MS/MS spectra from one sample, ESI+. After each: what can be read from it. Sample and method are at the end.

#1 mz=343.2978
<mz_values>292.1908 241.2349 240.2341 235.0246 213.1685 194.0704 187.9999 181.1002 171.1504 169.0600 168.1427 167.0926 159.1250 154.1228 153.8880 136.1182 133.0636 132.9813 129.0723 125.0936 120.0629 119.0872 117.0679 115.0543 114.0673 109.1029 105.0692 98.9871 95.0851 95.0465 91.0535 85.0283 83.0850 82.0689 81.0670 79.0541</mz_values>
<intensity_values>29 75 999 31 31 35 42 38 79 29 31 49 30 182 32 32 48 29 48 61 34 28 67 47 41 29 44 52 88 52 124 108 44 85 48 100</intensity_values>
<assignment>"" "" "C15H30NO+ (loss of C4H9NO2)" "" "" "" "" "" "C9H19N2O+ (loss of C10H20O2)" "" "" "" "" "C9H16NO+ (loss of C10H23NO2)" "" "" "C9H9O+" "" "" "" "" "" "C4H9N2O2+" "C9H7+" "" "" "C8H9+" "" "C7H11+" "" "C7H7+" "C4H5O2+" "C6H11+" "" "" "C6H7+"</assignment>
-> Best ion formula, uncertain: C19H39N2O3+. Likely class: Carboxylic acids and derivatives. (p = 0.90). Retention 186 s.

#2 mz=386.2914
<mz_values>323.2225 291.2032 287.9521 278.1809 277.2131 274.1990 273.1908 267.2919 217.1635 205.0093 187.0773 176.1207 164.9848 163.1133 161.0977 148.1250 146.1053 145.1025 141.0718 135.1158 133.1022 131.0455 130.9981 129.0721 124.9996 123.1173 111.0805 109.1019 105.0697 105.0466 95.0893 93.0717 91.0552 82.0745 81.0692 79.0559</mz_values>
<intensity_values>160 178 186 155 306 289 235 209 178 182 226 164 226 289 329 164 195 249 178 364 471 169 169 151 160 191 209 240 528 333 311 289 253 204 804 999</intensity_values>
<assignment>"C19H31O4+ (loss of C2H9NO)" "" "" "" "" "C14H28NO4+ (loss of C7H12O)" "" "" "" "" "C12H11O2+ (loss of C9H29NO3)" "" "" "C11H15O+" "C11H13O+" "" "" "C11H13+" "C11H9+" "C10H15+" "C10H13+" "" "C4H3O5+" "" "" "C9H15+" "C7H11O+" "C8H13+" "C8H9+" "" "" "C7H9+" "C7H7+" "" "C6H9+" "C6H7+"</assignment>
-> Best ion formula, uncertain: C21H40NO5+. (p = 0.87). Retention 271 s.

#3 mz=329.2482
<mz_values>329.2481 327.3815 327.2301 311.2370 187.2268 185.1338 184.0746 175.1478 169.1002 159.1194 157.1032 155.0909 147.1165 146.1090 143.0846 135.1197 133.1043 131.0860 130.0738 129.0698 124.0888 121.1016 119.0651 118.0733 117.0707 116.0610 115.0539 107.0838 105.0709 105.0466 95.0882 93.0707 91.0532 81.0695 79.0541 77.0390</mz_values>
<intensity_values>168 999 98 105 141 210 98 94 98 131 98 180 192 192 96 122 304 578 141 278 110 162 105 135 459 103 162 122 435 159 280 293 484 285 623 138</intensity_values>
<assignment>"C22H33O2+ precursor" "" "" "C22H31O+ (loss of H2O)" "" "C14H17+ (loss of C8H16O2)" "" "C13H19+ (loss of C9H14O2)" "C13H13+ (loss of C9H20O2)" "" "C12H13+ (loss of C10H20O2)" "" "C11H15+ (loss of C11H18O2)" "" "C11H11+ (loss of C11H22O2)" "" "" "C10H11+ (loss of C12H22O2)" "" "C10H9+" "" "C9H13+" "" "" "C9H9+" "" "C9H7+" "C8H11+" "C8H9+" "" "" "C7H9+" "C7H7+" "C6H9+" "C6H7+" "C6H5+"</assignment>
-> Ion formula C22H33O2+; adduct and structure open. (p = 0.91). Retention 252 s.

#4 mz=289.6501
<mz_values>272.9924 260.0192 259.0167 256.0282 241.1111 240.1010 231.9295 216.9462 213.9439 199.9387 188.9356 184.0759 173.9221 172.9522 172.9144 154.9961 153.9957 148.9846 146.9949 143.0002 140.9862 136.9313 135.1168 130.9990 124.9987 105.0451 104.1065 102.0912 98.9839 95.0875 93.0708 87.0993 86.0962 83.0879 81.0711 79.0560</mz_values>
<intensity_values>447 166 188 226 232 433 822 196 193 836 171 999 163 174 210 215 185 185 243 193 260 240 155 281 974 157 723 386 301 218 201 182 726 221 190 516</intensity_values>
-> By mass alone: 86.0962 C5H12N+, 81.0711 C6H9+, 79.0560 C6H7+. Retention 239 s.

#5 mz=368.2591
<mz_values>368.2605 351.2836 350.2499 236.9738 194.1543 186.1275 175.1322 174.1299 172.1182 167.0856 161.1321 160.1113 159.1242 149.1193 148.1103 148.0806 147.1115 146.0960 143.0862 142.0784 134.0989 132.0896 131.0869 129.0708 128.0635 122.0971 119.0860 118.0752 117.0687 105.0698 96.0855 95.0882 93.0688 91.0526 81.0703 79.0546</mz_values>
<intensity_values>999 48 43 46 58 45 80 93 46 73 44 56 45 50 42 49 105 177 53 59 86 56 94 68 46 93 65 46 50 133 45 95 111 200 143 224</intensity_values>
<assignment>"C24H34NO2+ precursor" "" "C24H32NO+ (loss of H2O)" "" "C12H20NO+ (loss of C12H14O)" "C13H16N+ (loss of C11H18O2)" "" "C12H16N+ (loss of C12H18O2)" "" "C13H11+" "C12H17+" "C11H14N+" "" "" "" "" "" "C10H12N+" "C11H11+" "" "" "" "C10H11+" "C10H9+" "" "C8H12N+" "C9H11+" "" "C9H9+" "C8H9+" "" "" "C7H9+" "C7H7+" "C6H9+" "C6H7+"</assignment>
-> Best ion formula, uncertain: C24H34NO2+. This ion alone may not settle the call. (p = 0.89). Retention 250 s.

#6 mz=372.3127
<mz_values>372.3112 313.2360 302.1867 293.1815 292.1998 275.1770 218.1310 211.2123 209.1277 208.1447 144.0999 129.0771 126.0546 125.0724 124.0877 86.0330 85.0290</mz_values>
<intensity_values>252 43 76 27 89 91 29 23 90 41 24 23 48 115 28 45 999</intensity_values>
<assignment>"C21H42NO4+ precursor" "C18H33O4+ (loss of C3H9N)" "" "" "" "" "" "" "" "" "" "" "C6H8NO2+" "" "" "" "C4H5O2+"</assignment>
-> Best ion formula, uncertain: C21H42NO4+. Likely class: Fatty Acyls. (p = 0.87). Retention 212 s.

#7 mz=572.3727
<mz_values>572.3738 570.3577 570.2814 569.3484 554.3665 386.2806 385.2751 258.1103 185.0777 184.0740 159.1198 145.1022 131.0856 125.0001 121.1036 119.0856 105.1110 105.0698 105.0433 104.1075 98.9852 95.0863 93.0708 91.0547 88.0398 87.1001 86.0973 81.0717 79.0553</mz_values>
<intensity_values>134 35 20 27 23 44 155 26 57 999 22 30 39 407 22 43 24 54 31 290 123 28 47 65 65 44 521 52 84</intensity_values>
<assignment>"C28H56NNaO7P+ precursor" "" "" "" "" "" "" "" "" "" "" "" "" "" "" "C9H11+" "" "C8H9+" "" "C5H14NO+" "" "" "C7H9+" "C7H7+" "C3H6NO2+" "" "C5H12N+" "C6H9+" "C6H7+"</assignment>
-> Best ion formula, uncertain: C28H56NNaO7P+. This ion alone may not settle the call. (p = 0.51). Retention 249 s.

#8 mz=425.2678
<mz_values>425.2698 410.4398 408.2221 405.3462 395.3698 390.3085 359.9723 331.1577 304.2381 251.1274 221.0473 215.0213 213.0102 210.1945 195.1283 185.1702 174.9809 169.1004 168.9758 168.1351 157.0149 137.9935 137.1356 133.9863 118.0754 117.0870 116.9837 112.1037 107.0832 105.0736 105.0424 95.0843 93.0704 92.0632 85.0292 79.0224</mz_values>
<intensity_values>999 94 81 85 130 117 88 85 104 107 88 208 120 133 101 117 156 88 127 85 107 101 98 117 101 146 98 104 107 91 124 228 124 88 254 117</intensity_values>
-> By mass alone: 85.0292 C4H5O2+. Retention 276 s.

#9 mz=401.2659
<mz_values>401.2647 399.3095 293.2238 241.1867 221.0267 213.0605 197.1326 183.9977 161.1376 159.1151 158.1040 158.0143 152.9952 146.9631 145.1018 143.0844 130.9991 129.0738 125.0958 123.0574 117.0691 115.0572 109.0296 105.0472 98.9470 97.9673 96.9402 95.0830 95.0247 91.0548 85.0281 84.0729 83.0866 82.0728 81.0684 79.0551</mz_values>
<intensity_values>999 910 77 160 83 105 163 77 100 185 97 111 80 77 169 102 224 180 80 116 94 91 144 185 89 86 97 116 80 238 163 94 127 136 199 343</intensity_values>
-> By mass alone: 83.0866 C6H11+, 79.0551 C6H7+. Retention 277 s.

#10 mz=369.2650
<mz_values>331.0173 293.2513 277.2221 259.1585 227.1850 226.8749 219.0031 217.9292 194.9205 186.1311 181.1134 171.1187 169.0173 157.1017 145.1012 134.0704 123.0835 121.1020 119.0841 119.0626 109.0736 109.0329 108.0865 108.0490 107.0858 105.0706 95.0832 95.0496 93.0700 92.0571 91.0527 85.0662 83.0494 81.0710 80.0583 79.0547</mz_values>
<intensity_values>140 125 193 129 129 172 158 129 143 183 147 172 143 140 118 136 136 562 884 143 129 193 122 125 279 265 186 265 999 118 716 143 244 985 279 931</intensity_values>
<assignment>"" "C19H33O2+ (loss of C2H4O3)" "" "" "" "" "" "" "" "" "" "C13H15+ (loss of C8H22O5)" "" "C12H13+" "C11H13+" "" "" "C9H13+" "C9H11+" "" "" "" "" "" "C8H11+" "C8H9+" "" "C6H7O+" "C7H9+" "" "C7H7+" "C5H9O+" "C5H7O+" "C6H9+" "" "C6H7+"</assignment>
-> Best ion formula, uncertain: C21H37O5+. (p = 0.61). Retention 270 s.

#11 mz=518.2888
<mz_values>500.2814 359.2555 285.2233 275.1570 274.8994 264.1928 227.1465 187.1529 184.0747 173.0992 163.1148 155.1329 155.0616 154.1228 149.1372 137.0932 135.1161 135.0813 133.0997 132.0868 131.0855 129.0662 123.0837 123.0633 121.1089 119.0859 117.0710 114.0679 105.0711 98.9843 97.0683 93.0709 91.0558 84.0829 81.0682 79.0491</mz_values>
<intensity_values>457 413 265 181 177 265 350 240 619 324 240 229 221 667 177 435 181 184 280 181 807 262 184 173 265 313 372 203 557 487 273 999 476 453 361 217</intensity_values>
<assignment>"C25H43NO7P+ (loss of H2O)" "C23H35O3+ (loss of C2H10NO5P)" "C20H29O+" "" "" "" "" "" "" "" "" "" "" "C9H16NO+" "" "" "C10H15+" "C9H11O+" "C10H13+" "" "C10H11+" "" "" "" "" "C9H11+" "C9H9+" "" "C8H9+" "H4O4P+" "" "C7H9+" "C7H7+" "" "C6H9+" ""</assignment>
-> Best ion formula, uncertain: C25H45NO8P+. This ion alone may not settle the call. (p = 0.72). Retention 196 s.

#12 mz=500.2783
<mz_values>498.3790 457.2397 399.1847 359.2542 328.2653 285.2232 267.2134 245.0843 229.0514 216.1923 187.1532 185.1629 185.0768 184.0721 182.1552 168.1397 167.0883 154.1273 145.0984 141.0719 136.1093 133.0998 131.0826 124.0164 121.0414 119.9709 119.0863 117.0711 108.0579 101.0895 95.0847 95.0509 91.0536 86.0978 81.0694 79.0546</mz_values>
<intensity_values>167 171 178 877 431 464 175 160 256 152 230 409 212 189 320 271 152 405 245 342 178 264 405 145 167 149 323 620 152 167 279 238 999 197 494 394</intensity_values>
<assignment>"" "C23H38O7P+ (loss of C2H5N)" "" "" "C22H34NO+ (loss of C3H9O6P)" "C20H29O+" "C20H27+" "" "C13H9O4+" "" "" "" "" "C5H15NO4P+" "C11H20NO+" "C10H18NO+" "" "" "" "C11H9+" "" "C10H13+" "" "C2H7NO3P+" "" "" "C9H11+" "C9H9+" "" "" "C7H11+" "C6H7O+" "C7H7+" "C5H12N+" "C6H9+" "C6H7+"</assignment>
-> Best ion formula, uncertain: C25H43NO7P+. (p = 0.84). Retention 194 s.

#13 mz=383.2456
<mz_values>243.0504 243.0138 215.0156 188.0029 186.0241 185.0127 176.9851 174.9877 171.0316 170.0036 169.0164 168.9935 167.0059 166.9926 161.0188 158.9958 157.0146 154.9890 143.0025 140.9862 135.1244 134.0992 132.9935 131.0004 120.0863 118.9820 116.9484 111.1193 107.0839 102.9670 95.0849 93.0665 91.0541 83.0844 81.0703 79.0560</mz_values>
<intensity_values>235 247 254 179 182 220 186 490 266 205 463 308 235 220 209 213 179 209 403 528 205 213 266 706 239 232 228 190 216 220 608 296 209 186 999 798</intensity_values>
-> By mass alone: 83.0844 C6H11+, 79.0560 C6H7+. Retention 278 s.

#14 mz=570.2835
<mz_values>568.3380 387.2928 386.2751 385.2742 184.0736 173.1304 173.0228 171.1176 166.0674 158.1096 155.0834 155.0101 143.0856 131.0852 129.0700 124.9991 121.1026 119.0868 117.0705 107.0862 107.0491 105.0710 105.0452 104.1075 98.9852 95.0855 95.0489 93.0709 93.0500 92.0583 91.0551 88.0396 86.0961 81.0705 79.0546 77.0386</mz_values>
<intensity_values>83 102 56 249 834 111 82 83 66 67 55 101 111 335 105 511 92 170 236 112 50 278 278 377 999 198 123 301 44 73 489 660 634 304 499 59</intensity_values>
<assignment>"" "C25H39O3+ (loss of C3H6NO6P)" "" "" "C5H15NO4P+" "" "" "C13H15+" "" "" "C5H16O3P+" "C3H8O5P+" "C11H11+" "C10H11+" "C10H9+" "C2H6O4P+" "C9H13+" "C9H11+" "C9H9+" "C8H11+" "" "C8H9+" "" "C5H14NO+" "H4O4P+" "C7H11+" "C6H7O+" "C7H9+" "" "" "C7H7+" "C3H6NO2+" "C5H12N+" "C6H9+" "C6H7+" "C6H5+"</assignment>
-> Tentatively the lipid LPS 22:6 (C28H44NO9P, [M+H]+). (p = 0.57). Retention 268 s.

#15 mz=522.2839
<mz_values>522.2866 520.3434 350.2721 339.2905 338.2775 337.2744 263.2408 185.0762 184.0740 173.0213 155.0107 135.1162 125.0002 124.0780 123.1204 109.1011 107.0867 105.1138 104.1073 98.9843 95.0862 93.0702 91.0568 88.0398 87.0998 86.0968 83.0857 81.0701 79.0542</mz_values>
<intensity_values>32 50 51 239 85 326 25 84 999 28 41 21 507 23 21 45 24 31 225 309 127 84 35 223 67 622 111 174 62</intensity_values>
<assignment>"C24H45NO9P+ precursor" "" "C21H36NO3+ (loss of C3H9O6P)" "C21H39O3+ (loss of C3H6NO6P)" "" "C21H37O3+ (loss of C3H8NO6P)" "" "" "" "" "C3H8O5P+" "" "C2H6O4P+" "" "" "C8H13+" "" "" "C5H14NO+" "H4O4P+" "C7H11+" "C7H9+" "" "C3H6NO2+" "" "C5H12N+" "C6H11+" "C6H9+" "C6H7+"</assignment>
-> Tentatively the lipid LPS 18:2 (C24H44NO9P, [M+H]+). A better scan would help confirm this. (p = 0.57). Retention 271 s.

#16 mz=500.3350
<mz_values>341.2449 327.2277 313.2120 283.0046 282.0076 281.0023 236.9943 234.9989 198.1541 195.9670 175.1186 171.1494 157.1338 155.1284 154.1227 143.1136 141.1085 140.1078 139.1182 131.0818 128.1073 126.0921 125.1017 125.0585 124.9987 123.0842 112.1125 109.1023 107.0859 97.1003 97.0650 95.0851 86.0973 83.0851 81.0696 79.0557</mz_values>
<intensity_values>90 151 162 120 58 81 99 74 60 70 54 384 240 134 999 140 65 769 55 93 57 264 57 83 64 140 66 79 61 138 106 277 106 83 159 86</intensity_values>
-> By mass alone: 112.1125 C7H14N+, 109.1023 C8H13+, 97.1003 C7H13+, 86.0973 C5H12N+, 83.0851 C6H11+, 79.0557 C6H7+. Retention 157 s.

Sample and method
Sample origin: Mus musculus
Instrument: maXis
Preparation in this study: Tissue homogenized with a bead in 50% methanol (aqueous), then 3:1 dichloromethane:methanol (organic). Kinetex C8 column, water/acetonitrile with 0.1% formic acid, maXis Impact HD QTOF, positive mode, data-dependent MS/MS.
Sample metadata: material: footpad tissue
Title: Molecular changes associated with cutaneous leishmaniasis
Tags: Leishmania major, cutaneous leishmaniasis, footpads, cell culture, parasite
